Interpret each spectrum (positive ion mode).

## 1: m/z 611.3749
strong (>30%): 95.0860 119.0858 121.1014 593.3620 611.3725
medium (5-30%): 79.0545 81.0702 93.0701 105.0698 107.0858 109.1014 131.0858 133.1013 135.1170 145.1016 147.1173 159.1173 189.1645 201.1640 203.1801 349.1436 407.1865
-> Ranked ion formulas (unconfirmed): C40H51O5+ (100% of fragment height); C28H55N2O12+ (95% of fragment height). Top candidate: [M+H]+ of C40H50O5. Under C40H51O5+: fragments: 593.3620 C40H49O4+, 407.1865 C25H27O5+, 349.1436 C22H21O4+, 203.1801 C15H23+, 201.1640 C15H21+, 189.1645 C14H21+, 159.1173 C12H15+, 147.1173 C11H15+, 145.1016 C11H13+, 135.1170 C10H15+, 133.1013 C10H13+, 131.0858 C10H11+, 121.1014 C9H13+, 119.0858 C9H11+, 109.1014 C8H13+, 107.0858 C8H11+, 105.0698 C8H9+, 95.0860 C7H11+, 93.0701 C7H9+, 81.0702 C6H9+, 79.0545 C6H7+. Retention time: 14.3 min.

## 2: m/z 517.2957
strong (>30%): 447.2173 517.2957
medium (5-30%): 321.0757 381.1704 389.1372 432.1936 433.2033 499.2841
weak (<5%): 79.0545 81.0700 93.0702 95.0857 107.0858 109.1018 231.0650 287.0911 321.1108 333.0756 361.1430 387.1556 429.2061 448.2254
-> Losses from the precursor: H2O to 499.2841. Ranked ion formulas (unconfirmed): C33H41O5+ (97% of fragment height); C25H45N2O7S+ (100% of fragment height). Under C33H41O5+: peaks explained: 499.2841 C33H39O4+, 447.2173 C28H31O5+, 433.2033 C27H29O5+, 429.2061 C28H29O4+, 389.1372 C24H21O5+, 381.1704 C23H25O5+, 361.1430 C23H21O4+, 321.0757 C19H13O5+, 231.0650 C13H11O4+, 109.1018 C8H13+, 107.0858 C8H11+, 93.0702 C7H9+, 79.0545 C6H7+. Retention time: 14.3 min.

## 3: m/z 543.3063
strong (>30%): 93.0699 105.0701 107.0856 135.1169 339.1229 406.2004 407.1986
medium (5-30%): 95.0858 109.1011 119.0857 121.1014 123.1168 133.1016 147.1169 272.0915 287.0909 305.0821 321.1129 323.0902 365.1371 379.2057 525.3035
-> By mass alone: 147.1169 C11H15+, 135.1169 C10H15+, 133.1016 C10H13+, 123.1168 C9H15+, 121.1014 C9H13+, 119.0857 C9H11+, 109.1011 C8H13+, 107.0856 C8H11+, 105.0701 C8H9+, 95.0858 C7H11+, 93.0699 C7H9+. Retention time: 14.3 min.

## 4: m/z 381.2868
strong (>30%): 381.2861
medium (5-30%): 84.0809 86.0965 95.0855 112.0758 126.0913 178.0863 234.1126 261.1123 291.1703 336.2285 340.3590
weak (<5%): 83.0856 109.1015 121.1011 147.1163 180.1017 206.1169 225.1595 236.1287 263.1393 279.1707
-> Ion formula probably C20H37N4O3+. This scan alone may not settle the call. Retention time: 14.3 min.
Candidates for C20H36N4O3 [M+H]+, with the chance of each: CCCCN1C(=O)C(CC(=O)NCCCN(C)C)CC(C(=O)N(C)C)=C1C (0.37) | not listed (0.63)
Fragment ions: 83.0856: C6H11+ | 84.0809: C5H10N+ | 86.0965: C5H12N+ | 95.0855: C7H11+ | 109.1015: C8H13+ | 112.0758: C6H10NO+ | 121.1011: C9H13+ | 126.0913: C7H12NO+ | 147.1163: C11H15+ | 178.0863: C10H12NO2+ | 180.1017: C10H14NO2+ | 225.1595: C12H21N2O2+ | 236.1287: C13H18NO3+ | 279.1707: C15H23N2O3+ | 336.2285: C18H30N3O3+ (C2H7N lost) | 381.2861: C20H37N4O3+ (precursor)

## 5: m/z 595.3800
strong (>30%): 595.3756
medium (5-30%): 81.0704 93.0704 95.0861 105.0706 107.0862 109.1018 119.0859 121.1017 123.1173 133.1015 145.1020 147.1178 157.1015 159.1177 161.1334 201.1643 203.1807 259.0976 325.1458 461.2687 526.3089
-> By mass alone: 161.1334 C12H17+, 159.1177 C12H15+, 157.1015 C12H13+, 147.1178 C11H15+, 145.1020 C11H13+, 133.1015 C10H13+, 123.1173 C9H15+, 121.1017 C9H13+, 119.0859 C9H11+, 109.1018 C8H13+, 107.0862 C8H11+, 105.0706 C8H9+, 95.0861 C7H11+, 93.0704 C7H9+, 81.0704 C6H9+. Ranked ion formulas (unconfirmed): C40H51O4+ (100% of fragment height). Retention time: 14.4 min.

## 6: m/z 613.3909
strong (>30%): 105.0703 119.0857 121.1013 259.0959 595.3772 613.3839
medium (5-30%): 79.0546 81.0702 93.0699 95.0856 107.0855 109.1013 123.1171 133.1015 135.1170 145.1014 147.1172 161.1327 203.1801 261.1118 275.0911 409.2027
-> Ranked ion formulas (unconfirmed): C40H53O5+ (100% of fragment height). Top candidate: [M+H]+ of C40H52O5. Under C40H53O5+: fragment formulas: 595.3772 C40H51O4+, 409.2027 C25H29O5+, 275.0911 C15H15O5+, 261.1118 C15H17O4+, 259.0959 C15H15O4+, 203.1801 C15H23+, 161.1327 C12H17+, 147.1172 C11H15+, 145.1014 C11H13+, 135.1170 C10H15+, 133.1015 C10H13+, 123.1171 C9H15+, 121.1013 C9H13+, 119.0857 C9H11+, 109.1013 C8H13+, 107.0855 C8H11+, 105.0703 C8H9+, 95.0856 C7H11+, 93.0699 C7H9+, 81.0702 C6H9+, 79.0546 C6H7+. Retention time: 14.4 min.

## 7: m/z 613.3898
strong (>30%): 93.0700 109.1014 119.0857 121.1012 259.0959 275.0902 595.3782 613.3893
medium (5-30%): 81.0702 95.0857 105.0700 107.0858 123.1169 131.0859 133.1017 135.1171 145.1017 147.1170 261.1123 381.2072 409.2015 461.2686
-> Ion formula probably C40H53O5+. Retention time: 14.4 min.
Fragment ions: 81.0702: C6H9+ | 93.0700: C7H9+ | 95.0857: C7H11+ | 105.0700: C8H9+ | 107.0858: C8H11+ | 109.1014: C8H13+ | 119.0857: C9H11+ | 121.1012: C9H13+ | 123.1169: C9H15+ | 131.0859: C10H11+ | 133.1017: C10H13+ | 135.1171: C10H15+ | 145.1017: C11H13+ | 147.1170: C11H15+ | 259.0959: C15H15O4+ | 261.1123: C15H17O4+ | 381.2072: C24H29O4+ | 409.2015: C25H29O5+ | 461.2686: C30H37O4+ | 595.3782: C40H51O4+ (H2O lost) | 613.3893: C40H53O5+ (precursor)

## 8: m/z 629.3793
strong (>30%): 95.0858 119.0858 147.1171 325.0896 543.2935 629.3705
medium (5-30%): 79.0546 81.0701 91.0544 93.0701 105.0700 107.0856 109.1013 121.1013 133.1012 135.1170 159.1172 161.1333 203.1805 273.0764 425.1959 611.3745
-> By mass alone: 161.1333 C12H17+, 159.1172 C12H15+, 147.1171 C11H15+, 135.1170 C10H15+, 133.1012 C10H13+, 121.1013 C9H13+, 119.0858 C9H11+, 109.1013 C8H13+, 107.0856 C8H11+, 105.0700 C8H9+, 95.0858 C7H11+, 93.0701 C7H9+, 91.0544 C7H7+, 81.0701 C6H9+, 79.0546 C6H7+. Ranked ion formulas (unconfirmed): C35H53N2O8+ (95% of fragment height). Retention time: 14.4 min.

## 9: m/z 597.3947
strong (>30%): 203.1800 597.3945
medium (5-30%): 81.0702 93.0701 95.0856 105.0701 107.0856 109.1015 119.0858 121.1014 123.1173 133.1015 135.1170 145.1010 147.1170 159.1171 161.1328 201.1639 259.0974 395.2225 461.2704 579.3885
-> Ion formula probably C40H53O4+. Retention time: 14.4 min.
Fragment ions: 81.0702: C6H9+ | 93.0701: C7H9+ | 95.0856: C7H11+ | 105.0701: C8H9+ | 107.0856: C8H11+ | 109.1015: C8H13+ | 119.0858: C9H11+ | 121.1014: C9H13+ | 123.1173: C9H15+ | 133.1015: C10H13+ | 135.1170: C10H15+ | 145.1010: C11H13+ | 147.1170: C11H15+ | 159.1171: C12H15+ | 161.1328: C12H17+ | 201.1639: C15H21+ | 203.1800: C15H23+ | 259.0974: C15H15O4+ | 395.2225: C25H31O4+ | 461.2704: C30H37O4+ | 597.3945: C40H53O4+ (precursor)

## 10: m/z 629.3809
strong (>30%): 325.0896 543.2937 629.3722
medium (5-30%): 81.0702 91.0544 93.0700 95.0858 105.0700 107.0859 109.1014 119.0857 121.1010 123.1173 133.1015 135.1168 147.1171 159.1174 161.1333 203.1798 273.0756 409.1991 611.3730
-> Losses from the precursor: H2O to 611.3730. By mass alone: 161.1333 C12H17+, 159.1174 C12H15+, 147.1171 C11H15+, 135.1168 C10H15+, 133.1015 C10H13+, 123.1173 C9H15+, 121.1010 C9H13+, 119.0857 C9H11+, 109.1014 C8H13+, 107.0859 C8H11+, 105.0700 C8H9+, 95.0858 C7H11+, 93.0700 C7H9+, 91.0544 C7H7+, 81.0702 C6H9+. Ranked ion formulas (unconfirmed): C35H53N2O8+ (100% of fragment height). Retention time: 14.4 min.

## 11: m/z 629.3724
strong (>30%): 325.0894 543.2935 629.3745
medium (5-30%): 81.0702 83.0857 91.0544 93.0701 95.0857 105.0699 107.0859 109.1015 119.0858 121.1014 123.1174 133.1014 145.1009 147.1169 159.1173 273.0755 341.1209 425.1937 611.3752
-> By mass alone: 159.1173 C12H15+, 147.1169 C11H15+, 145.1009 C11H13+, 133.1014 C10H13+, 123.1174 C9H15+, 121.1014 C9H13+, 119.0858 C9H11+, 109.1015 C8H13+, 107.0859 C8H11+, 105.0699 C8H9+, 95.0857 C7H11+, 93.0701 C7H9+, 91.0544 C7H7+, 83.0857 C6H11+, 81.0702 C6H9+. Retention time: 14.4 min.

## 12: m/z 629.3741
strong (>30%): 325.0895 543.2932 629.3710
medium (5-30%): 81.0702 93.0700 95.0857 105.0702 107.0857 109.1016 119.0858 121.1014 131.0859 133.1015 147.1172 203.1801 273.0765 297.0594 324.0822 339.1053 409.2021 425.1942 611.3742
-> Ion formula probably C38H55NaO4P+. This ion alone may not settle the call. Much of the strong signal is not assigned to this ion. Retention time: 14.4 min.

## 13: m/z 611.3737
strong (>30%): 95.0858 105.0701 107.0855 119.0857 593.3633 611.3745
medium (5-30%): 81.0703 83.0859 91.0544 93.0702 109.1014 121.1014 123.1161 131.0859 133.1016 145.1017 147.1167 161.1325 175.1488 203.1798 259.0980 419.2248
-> Losses from the precursor: H2O to 593.3633. Ranked ion formulas (unconfirmed): C40H51O5+ (96% of fragment height). Top candidate: [M+H]+ of C40H50O5. Under C40H51O5+: peaks explained: 593.3633 C40H49O4+, 259.0980 C15H15O4+, 203.1798 C15H23+, 175.1488 C13H19+, 161.1325 C12H17+, 147.1167 C11H15+, 145.1017 C11H13+, 133.1016 C10H13+, 131.0859 C10H11+, 123.1161 C9H15+, 121.1014 C9H13+, 119.0857 C9H11+, 109.1014 C8H13+, 107.0855 C8H11+, 105.0701 C8H9+, 95.0858 C7H11+, 93.0702 C7H9+, 91.0544 C7H7+, 83.0859 C6H11+, 81.0703 C6H9+. Retention time: 14.5 min.

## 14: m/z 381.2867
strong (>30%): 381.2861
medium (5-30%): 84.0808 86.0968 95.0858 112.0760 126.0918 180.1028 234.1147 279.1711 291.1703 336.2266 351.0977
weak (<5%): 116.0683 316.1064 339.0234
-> Ion formula probably C20H37N4O3+. This scan alone may not settle the call. Retention time: 14.5 min.

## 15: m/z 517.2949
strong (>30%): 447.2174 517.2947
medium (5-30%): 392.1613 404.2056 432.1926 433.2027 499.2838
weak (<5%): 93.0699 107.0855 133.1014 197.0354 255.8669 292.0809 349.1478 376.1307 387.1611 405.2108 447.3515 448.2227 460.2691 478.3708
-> Losses from the precursor: H2O to 499.2838. Ranked ion formulas (unconfirmed): C33H41O5+ (67% of fragment height). Under C33H41O5+: main product ions: 499.2838 C33H39O4+, 447.2174 C28H31O5+, 433.2027 C27H29O5+, 387.1611 C25H23O4+. Retention time: 14.5 min.

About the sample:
Sample origin: Solanum lycopersicum
Acquired on: Q Exactive
Preparation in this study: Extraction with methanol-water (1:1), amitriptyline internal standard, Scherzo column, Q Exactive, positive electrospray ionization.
Run details: method: Scherzo column, positive ESI, Q Exactive; extract: moist swab (50% ethanol); material: Surface
Dataset: Tomato Endophyte Positive Mode
Tags: Tomato, Endophyte
